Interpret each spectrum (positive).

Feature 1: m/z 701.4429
199.1329; 999 C11H19O3+
89.0598; 700 C4H9O2+
133.0860; 351
215.1281; 338 C11H19O4+
87.0442; 306 C4H7O2+
73.0287; 237 C3H5O2+
200.1363; 177
701.4458; 144 C35H66NaO12+ (precursor)
67.0546; 127 C5H7+
109.1013; 115 C8H13+
71.0858; 107 C5H11+
113.0597; 99 C6H9O2+
177.1122; 90 C8H17O4+
57.0704; 87 C4H9+
81.0700; 80 C6H9+
73.0651; 73 C4H9O+
95.0856; 73 C7H11+
99.0440; 71 C5H7O2+
255.2320; 65 C16H31O2+
97.1012; 64 C7H13+
216.1313; 62
127.0754; 61 C7H11O2+
Which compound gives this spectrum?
Ion C35H66NaO12+, likely [M+Na]+ of C35H66O12; structure open. Another ion of the same compound would help confirm this. Confidence 0.76. Eluted at 7.5 min.

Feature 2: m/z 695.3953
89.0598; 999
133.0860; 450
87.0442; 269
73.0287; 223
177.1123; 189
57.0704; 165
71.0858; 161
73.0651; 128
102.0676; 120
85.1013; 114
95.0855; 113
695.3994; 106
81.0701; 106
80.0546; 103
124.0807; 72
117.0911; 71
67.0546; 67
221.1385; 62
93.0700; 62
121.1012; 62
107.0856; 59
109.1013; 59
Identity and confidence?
Low-mass fragments fit 121.1012 C9H13+, 117.0911 C6H13O2+, 109.1013 C8H13+, 107.0856 C8H11+, 95.0855 C7H11+, 93.0700 C7H9+, 89.0598 C4H9O2+, 87.0442 C4H7O2+, 85.1013 C6H13+, 81.0701 C6H9+, 73.0651 C4H9O+, 73.0287 C3H5O2+, 71.0858 C5H11+, 67.0546 C5H7+, 57.0704 C4H9+. Ranked ion formulas (unconfirmed): C32H59N2O14+, score 0.20. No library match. Eluted at 7.5 min.

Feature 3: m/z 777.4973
777.4976; 999 C38H74NaO14+ (precursor)
89.0597; 437 C4H9O2+
133.0860; 231
87.0442; 202 C4H7O2+
95.0855; 186 C7H11+
81.0700; 171 C6H9+
264.2685; 147
121.1012; 137 C9H13+
135.1168; 122 C10H15+
109.1013; 121 C8H13+
107.0856; 120 C8H11+
133.1011; 117
79.0544; 114 C6H7+
93.0699; 114 C7H9+
339.3049; 112 C25H39+
119.0856; 109 C9H11+
147.1170; 103 C11H15+
67.0546; 103 C5H7+
71.0858; 96 C5H11+
145.1014; 95 C11H13+
161.1327; 95 C12H17+
91.0542; 92 C7H7+
Identity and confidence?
Ion C38H74NaO14+, likely [M+Na]+ of C38H74O14; structure open. Another ion of the same compound would help confirm this. Confidence 0.75. Eluted at 7.5 min.

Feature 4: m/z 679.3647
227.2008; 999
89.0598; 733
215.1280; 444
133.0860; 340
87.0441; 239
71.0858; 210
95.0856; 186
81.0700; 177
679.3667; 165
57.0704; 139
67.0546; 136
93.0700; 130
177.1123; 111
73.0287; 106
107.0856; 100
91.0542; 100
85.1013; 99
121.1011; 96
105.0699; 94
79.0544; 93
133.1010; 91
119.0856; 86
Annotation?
Low-mass fragments fit 121.1011 C9H13+, 119.0856 C9H11+, 107.0856 C8H11+, 105.0699 C8H9+, 95.0856 C7H11+, 93.0700 C7H9+, 91.0542 C7H7+, 89.0598 C4H9O2+, 87.0441 C4H7O2+, 85.1013 C6H13+, 81.0700 C6H9+, 79.0544 C6H7+, 73.0287 C3H5O2+, 71.0858 C5H11+, 67.0546 C5H7+, 57.0704 C4H9+. Ranked ion formulas (unconfirmed): C31H55N2O14+, score 0.48. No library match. Eluted at 7.5 min.

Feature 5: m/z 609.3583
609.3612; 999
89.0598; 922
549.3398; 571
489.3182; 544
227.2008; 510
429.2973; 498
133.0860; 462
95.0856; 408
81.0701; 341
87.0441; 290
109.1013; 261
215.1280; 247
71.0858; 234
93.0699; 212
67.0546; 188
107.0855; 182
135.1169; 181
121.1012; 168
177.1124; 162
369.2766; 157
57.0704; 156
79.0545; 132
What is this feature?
Low-mass fragments fit 135.1169 C10H15+, 121.1012 C9H13+, 109.1013 C8H13+, 107.0855 C8H11+, 95.0856 C7H11+, 93.0699 C7H9+, 89.0598 C4H9O2+, 87.0441 C4H7O2+, 81.0701 C6H9+, 79.0545 C6H7+, 71.0858 C5H11+, 67.0546 C5H7+, 57.0704 C4H9+. Ranked ion formulas (unconfirmed): C28H53N2O12+, score 0.18. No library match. Eluted at 7.5 min.

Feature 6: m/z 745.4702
199.1329; 999 C11H19O3+
89.0597; 563 C4H9O2+
215.1280; 352 C11H19O4+
133.0859; 282
87.0441; 252 C4H7O2+
73.0287; 184 C3H5O2+
200.1363; 181
67.0546; 127 C5H7+
109.1012; 126 C8H13+
745.4715; 117 C37H70NaO13+ (precursor)
113.0597; 88 C6H9O2+
81.0700; 76 C6H9+
99.0440; 67 C5H7O2+
216.1314; 64
127.0753; 63 C7H11O2+
71.0858; 62 C5H11+
177.1123; 60 C8H17O4+
57.0703; 59 C4H9+
97.1011; 58 C7H13+
95.0855; 54 C7H11+
107.0855; 52 C8H11+
125.0961; 52 C8H13O+
What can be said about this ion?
Ion formula probably C37H70NaO13+. Another ion of the same compound would help confirm this. Confidence 0.69. Eluted at 7.4 min.

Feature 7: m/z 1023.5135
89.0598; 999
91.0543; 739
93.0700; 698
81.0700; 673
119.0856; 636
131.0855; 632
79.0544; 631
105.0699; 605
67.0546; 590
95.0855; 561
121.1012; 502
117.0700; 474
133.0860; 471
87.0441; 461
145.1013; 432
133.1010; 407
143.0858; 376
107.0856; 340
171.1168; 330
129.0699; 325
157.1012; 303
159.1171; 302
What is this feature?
Low-mass fragments fit 171.1168 C13H15+, 159.1171 C12H15+, 157.1012 C12H13+, 145.1013 C11H13+, 143.0858 C11H11+, 131.0855 C10H11+, 129.0699 C10H9+, 121.1012 C9H13+, 119.0856 C9H11+, 117.0700 C9H9+, 107.0856 C8H11+, 105.0699 C8H9+, 95.0855 C7H11+, 93.0700 C7H9+, 91.0543 C7H7+, 89.0598 C4H9O2+, 87.0441 C4H7O2+, 81.0700 C6H9+, 79.0544 C6H7+, 67.0546 C5H7+. No formula scored well. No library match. Eluted at 7.4 min.

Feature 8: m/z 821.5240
89.0598; 999 C4H9O2+
133.0860; 485
87.0442; 465 C4H7O2+
821.5251; 322 C40H78NaO15+ (precursor)
71.0858; 189 C5H11+
81.0701; 154 C6H9+
177.1123; 151 C8H17O4+
93.0699; 135 C7H9+
91.0543; 133 C7H7+
57.0704; 131 C4H9+
95.0856; 127 C7H11+
79.0545; 126 C6H7+
131.0858; 115 C10H11+
105.0702; 114 C8H9+
119.0856; 113 C9H11+
67.0547; 111 C5H7+
159.1169; 110 C12H15+
73.0287; 109 C3H5O2+
85.1014; 105 C6H13+
73.0652; 91 C4H9O+
117.0699; 91 C9H9+
121.1014; 86 C9H13+
What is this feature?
Ion C40H78NaO15+, likely [M+Na]+ of C40H78O15; structure open. Another ion of the same compound would help confirm this. Confidence 0.78. Eluted at 7.4 min.

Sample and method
Organism or sample type: Homo sapiens
Instrument: Q Exactive
Study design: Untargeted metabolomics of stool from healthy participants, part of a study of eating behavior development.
Clinical group: healthy
Material: stool
Method: C18 RP-UHPLC, Q Exactive, positive mode
Extract: ethanol-water (9:1)
Study: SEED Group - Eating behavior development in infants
Keywords: Metabolomics
Accession: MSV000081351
